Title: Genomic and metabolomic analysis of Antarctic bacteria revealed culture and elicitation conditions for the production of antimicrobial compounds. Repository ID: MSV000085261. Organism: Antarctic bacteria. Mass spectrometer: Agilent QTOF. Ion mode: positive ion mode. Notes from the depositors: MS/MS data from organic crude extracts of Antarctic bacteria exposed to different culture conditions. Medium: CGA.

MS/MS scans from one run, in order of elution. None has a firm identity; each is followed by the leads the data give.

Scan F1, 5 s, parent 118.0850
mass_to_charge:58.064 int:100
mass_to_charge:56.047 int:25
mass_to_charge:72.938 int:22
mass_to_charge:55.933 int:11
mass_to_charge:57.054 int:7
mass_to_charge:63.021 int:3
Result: Ion formula C5H12NO2+; adduct and structure open. This scan alone may not settle the call. (p = 0.98).
Assigned peaks: 58.064 C3H8N+ (loss of C2H4O2)

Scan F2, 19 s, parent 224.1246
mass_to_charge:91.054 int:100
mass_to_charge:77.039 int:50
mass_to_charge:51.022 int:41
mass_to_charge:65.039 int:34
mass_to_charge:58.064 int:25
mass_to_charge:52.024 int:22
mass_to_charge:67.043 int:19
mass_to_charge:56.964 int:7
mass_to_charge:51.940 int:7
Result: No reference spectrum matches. Formula: undetermined. Small ions: 58.064 C3H8N+.

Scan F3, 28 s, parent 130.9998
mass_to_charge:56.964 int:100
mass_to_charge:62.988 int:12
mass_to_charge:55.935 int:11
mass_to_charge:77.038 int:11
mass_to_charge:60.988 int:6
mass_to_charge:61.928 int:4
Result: Likely inorganic or metal-containing ion. This scan alone may not settle the call. (p = 0.76)
